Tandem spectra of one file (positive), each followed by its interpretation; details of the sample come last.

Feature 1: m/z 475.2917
high (over 50%)	229.158 [C16H21O+]
mid (15 to 50%)	120.081 [C8H10N+] 319.111
low (up to 15%)	121.085 174.962 192.113 [C10H14N3O+] 230.164 231.165 247.145 [C14H19N2O2+] 257.041 287.137 304.873 306.138 306.180 [C16H24N3O3+ (C9H15NO2 lost)] 331.244 347.203 360.420 372.141 376.225 [C20H30N3O4+ (C5H9NO lost)] 398.100 426.480 472.919
Best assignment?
Best ion formula, uncertain: C25H39N4O5+. Confidence 0.69. Observed at 190 s.

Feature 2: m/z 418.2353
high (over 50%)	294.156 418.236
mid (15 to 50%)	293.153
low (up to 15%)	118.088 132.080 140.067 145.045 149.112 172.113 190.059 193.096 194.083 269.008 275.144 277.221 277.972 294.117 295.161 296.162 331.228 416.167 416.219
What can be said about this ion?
Best ion formula, uncertain: C23H28N7O+. Observed at 180 s.

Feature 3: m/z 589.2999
high (over 50%)	343.165 [C19H23N2O4+]
mid (15 to 50%)	344.170 589.305 [C33H41N4O6+ precursor]
low (up to 15%)	346.193 [C22H24N3O+] 464.220 465.227 [C28H33O6+ (C5H8N4 lost)] 466.240 [C31H32NO3+ (C2H9N3O3 lost)] 467.241
Annotation?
Tentatively C=CC1=C(C)C(CC2=NC(=Cc3[nH]c(CC4NC(=O)C(C)=C4CC)c(C)c3CCC(=O)O)C(CCC(=O)O)=C2C)NC1=O (C33H40N4O6, [M+H]+). Likely class: Tetrapyrroles and derivatives. Confidence 0.57. Observed at 242 s.
Structure candidates for C33H40N4O6 [M+H]+, most likely first: C=CC1=C(C)C(CC2=NC(=Cc3[nH]c(CC4NC(=O)C(C)=C4CC)c(C)c3CCC(=O)O)C(CCC(=O)O)=C2C)NC1=O: 57%; none of these: 43%

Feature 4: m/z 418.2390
high (over 50%)	418.234 [C23H28N7O+ precursor]
mid (15 to 50%)	294.158
low (up to 15%)	134.067 147.089 167.098 193.073 193.097 196.100 215.103 [C10H11N6+] 218.977 231.088 263.106 276.125 [C16H14N5+ (C7H14N2O lost)] 283.058 283.163 291.982 293.155 295.160 297.153 298.023 338.925 416.214
Best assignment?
Best ion formula, uncertain: C23H28N7O+. A better scan would help confirm this. Confidence 0.51. Observed at 173 s.
Structure candidates for C23H27N7O [M+H]+, most likely first: O=C1NCC2(CCCC2)n2c1cc1cnc(Nc3ccc(N4CCCCC4)cn3)nc12: 9%; [C-]#[N+]c1c(C2CCNCC2)cc(Nc2cc(C)[nH]n2)nc1NCCOc1ccccc1: 4%; none of these: 87%

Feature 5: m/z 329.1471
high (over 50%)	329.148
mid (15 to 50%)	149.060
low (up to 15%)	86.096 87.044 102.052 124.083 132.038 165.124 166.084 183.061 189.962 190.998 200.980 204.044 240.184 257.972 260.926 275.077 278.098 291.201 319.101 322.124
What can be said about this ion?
By mass alone: 87.044 C4H7O2+, 86.096 C5H12N+. Observed at 167 s.

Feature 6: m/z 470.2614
high (over 50%)	339.169
mid (15 to 50%)	101.071 [C4H9N2O+] 183.114 [C9H15N2O2+] 211.111 242.147 [C6H20N5O5+] 243.142 245.142 260.160 [C11H22N3O4+] 261.162 340.175 470.265 [C21H36N5O7+ precursor]
low (up to 15%)	84.044 [C4H6NO+] 112.076 [C6H10NO+] 138.096 197.126 [C5H17N4O4+] 271.097 294.058 311.164 355.001 355.179 [C19H23N4O3+ (C2H13NO4 lost)] 424.252 453.232 [C21H33N4O7+ (NH3 lost)]
Annotation?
Best ion formula, uncertain: C21H36N5O7+. Confidence 0.61. Observed at 167 s.

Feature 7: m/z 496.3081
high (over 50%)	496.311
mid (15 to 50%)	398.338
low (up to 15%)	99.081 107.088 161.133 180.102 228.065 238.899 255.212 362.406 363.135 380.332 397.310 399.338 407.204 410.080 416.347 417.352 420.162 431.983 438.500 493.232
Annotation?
Best ion formula, uncertain: C27H46NO5S+. Observed at 230 s.

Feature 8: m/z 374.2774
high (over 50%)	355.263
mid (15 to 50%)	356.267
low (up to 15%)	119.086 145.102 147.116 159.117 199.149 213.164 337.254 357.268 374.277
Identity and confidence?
By mass alone: 159.117 C12H15+, 145.102 C11H13+. Observed at 237 s.

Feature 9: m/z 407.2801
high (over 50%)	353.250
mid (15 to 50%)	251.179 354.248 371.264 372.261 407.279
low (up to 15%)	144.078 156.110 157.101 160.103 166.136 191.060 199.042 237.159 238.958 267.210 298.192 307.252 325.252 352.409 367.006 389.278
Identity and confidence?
The ion is C24H39O5+. Observed at 217 s.

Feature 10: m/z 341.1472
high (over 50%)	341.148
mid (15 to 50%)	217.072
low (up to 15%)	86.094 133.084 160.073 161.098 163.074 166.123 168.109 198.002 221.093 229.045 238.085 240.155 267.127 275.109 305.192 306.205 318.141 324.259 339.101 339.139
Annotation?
Best ion formula, uncertain: C17H22N2NaO4+. Observed at 194 s.

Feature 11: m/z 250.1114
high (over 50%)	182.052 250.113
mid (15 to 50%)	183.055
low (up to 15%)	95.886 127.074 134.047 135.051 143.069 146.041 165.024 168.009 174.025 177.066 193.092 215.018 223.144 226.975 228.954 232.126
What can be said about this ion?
Best ion formula, uncertain: C11H16N5S+. A better scan would help confirm this. Some main peaks are unassigned, so the spectrum may be mixed. Observed at 231 s.

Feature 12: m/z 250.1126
high (over 50%)	182.050 [C6H8N5S+ (C5H8 lost)] 250.113 [C11H16N5S+ precursor]
low (up to 15%)	134.044 165.023 [C6H5N4S+ (C5H11N lost)] 183.057 194.057 230.053
Identity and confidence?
Tentatively N-(3-methylbut-2-enyl)-2-methylsulfanyl-7H-purin-6-amine, CSc1nc(NCC=C(C)C)c2[nH]cnc2n1 (C11H15N5S, [M+H]+). A better scan would help confirm this. Confidence 0.53. Observed at 233 s.
Structure candidates for C11H15N5S [M+H]+, most likely first: N-(3-methylbut-2-enyl)-2-methylsulfanyl-7H-purin-6-amine, CSc1nc(NCC=C(C)C)c2[nH]cnc2n1: 53%; none of these: 47%

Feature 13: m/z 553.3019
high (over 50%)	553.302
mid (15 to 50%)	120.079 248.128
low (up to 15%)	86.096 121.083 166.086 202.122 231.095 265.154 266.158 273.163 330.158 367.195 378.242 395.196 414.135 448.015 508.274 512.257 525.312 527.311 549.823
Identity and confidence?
By mass alone: 86.096 C5H12N+. Observed at 201 s.

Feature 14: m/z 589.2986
high (over 50%)	343.166 [C19H23N2O4+]
mid (15 to 50%)	344.169
low (up to 15%)	466.233 [C26H32N3O5+ (C7H9NO lost)] 589.302 [C33H41N4O6+ precursor]
Identity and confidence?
Tentatively C=CC1=C(C)C(CC2=NC(=Cc3[nH]c(CC4NC(=O)C(C)=C4CC)c(C)c3CCC(=O)O)C(CCC(=O)O)=C2C)NC1=O (C33H40N4O6, [M+H]+). Confidence 0.58. Observed at 242 s.
Structure candidates for C33H40N4O6 [M+H]+, most likely first: C=CC1=C(C)C(CC2=NC(=Cc3[nH]c(CC4NC(=O)C(C)=C4CC)c(C)c3CCC(=O)O)C(CCC(=O)O)=C2C)NC1=O: 58%; none of these: 42%

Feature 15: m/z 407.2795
high (over 50%)	353.247 [C24H33O2+ (3 H2O lost)] 389.270 [C24H37O4+ (H2O lost)]
mid (15 to 50%)	213.159 307.238 325.253 [C23H33O+ (CH6O4 lost)] 335.241 354.251 371.262 390.271 407.282 [C24H39O5+ precursor]
low (up to 15%)	133.097 145.102 [C11H13+] 159.117 [C12H15+] 173.132 [C13H17+] 197.134 211.147 [C16H19+ (C8H20O5 lost)] 231.137 [C15H19O2+ (C9H20O3 lost)] 231.174 [C16H23O+ (C8H16O4 lost)] 235.147 243.139 317.230 326.254
Which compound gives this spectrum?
Likely formula C24H38O5 ([M+H]+, ion C24H39O5+). A better scan would help confirm this. Confidence 0.71. Observed at 228 s.

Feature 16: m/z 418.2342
high (over 50%)	294.158 418.236 [C23H28N7O+ precursor]
mid (15 to 50%)	293.151 [C16H17N6+ (C7H11NO lost)]
low (up to 15%)	95.087 [C7H11+] 166.085 170.101 193.095 200.117 [C12H14N3+] 232.140 239.147 271.035 288.136 294.110 [C14H12N7O+ (C9H16 lost)] 295.159 339.126 357.660 379.027 384.210 395.147 399.263 400.174 407.199
Best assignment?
Likely formula C23H27N7O ([M+H]+, ion C23H28N7O+). A better scan would help confirm this. Confidence 0.70. Observed at 181 s.
Structure candidates for C23H27N7O [M+H]+, most likely first: O=C1NCC2(CCCC2)n2c1cc1cnc(Nc3ccc(N4CCCCC4)cn3)nc12: 13%; [C-]#[N+]c1c(C2CCNCC2)cc(Nc2cc(C)[nH]n2)nc1NCCOc1ccccc1: 5%; none of these: 82%

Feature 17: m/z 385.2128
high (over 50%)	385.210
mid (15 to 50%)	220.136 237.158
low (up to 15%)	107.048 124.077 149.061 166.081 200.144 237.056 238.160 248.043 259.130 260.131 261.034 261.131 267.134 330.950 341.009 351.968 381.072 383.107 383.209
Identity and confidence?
Best ion formula, uncertain: C22H29N2O4+. Observed at 186 s.

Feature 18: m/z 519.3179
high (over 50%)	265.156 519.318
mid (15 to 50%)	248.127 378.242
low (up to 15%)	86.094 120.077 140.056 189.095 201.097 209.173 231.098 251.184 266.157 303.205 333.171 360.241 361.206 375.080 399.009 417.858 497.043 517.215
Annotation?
Unknown. Observed at 194 s.

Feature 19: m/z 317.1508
high (over 50%)	149.061 [C9H9O2+ (C8H12N2O2 lost)] 317.150 [C17H21N2O4+ precursor]
mid (15 to 50%)	150.061 229.136 257.129 [C15H17N2O2+ (C2H4O2 lost)] 271.147 289.154 [C16H21N2O3+ (CO lost)] 299.132
low (up to 15%)	105.036 110.063 129.100 152.037 171.106 186.124 198.085 201.138 [C13H17N2+ (C4H4O4 lost)] 214.106 [C10H16NO4+ (C7H5N lost)] 221.025 227.125 258.130 266.256 290.156
What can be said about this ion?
Best ion formula, uncertain: C17H21N2O4+. Confidence 0.55. Observed at 234 s.

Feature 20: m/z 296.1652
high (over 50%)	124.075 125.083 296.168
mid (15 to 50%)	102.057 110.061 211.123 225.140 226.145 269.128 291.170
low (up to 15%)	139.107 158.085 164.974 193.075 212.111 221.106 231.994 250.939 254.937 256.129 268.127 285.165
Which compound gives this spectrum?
Unknown. Observed at 219 s.

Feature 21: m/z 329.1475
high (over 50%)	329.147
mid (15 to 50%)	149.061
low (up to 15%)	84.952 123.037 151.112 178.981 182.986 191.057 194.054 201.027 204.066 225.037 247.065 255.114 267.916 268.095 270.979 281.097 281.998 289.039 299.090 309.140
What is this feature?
Best ion formula, uncertain: C18H21N2O4+. A better scan would help confirm this. Observed at 172 s.

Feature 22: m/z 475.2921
high (over 50%)	229.155 [C11H21N2O3+]
low (up to 15%)	86.097 [C5H12N+] 120.081 [C8H10N+] 121.078 129.061 129.104 149.055 [C4H9N2O4+] 165.134 [C5H17N4O2+] 171.958 263.159 [C11H23N2O5+] 276.098 [C13H14N3O4+ (C12H25NO lost)] 320.037 331.227 [C21H31O3+ (C4H8N4O2 lost)] 333.086 347.903 347.994 350.213 [C23H28NO2+ (C2H11N3O3 lost)] 374.682 395.163 408.728 430.982 437.705
Which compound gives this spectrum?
Best ion formula, uncertain: C25H39N4O5+. Confidence 0.60. Observed at 189 s.

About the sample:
Organism or sample type: Homo sapiens
MS platform: impact
Run details: time: day 18; extract: ethanol-water (9:1); method: C18 reverse phase, ESI positive, Maxis Impact HD; material: feces; clinical group: healthy
Dataset: Malawi Legume Study
Accession: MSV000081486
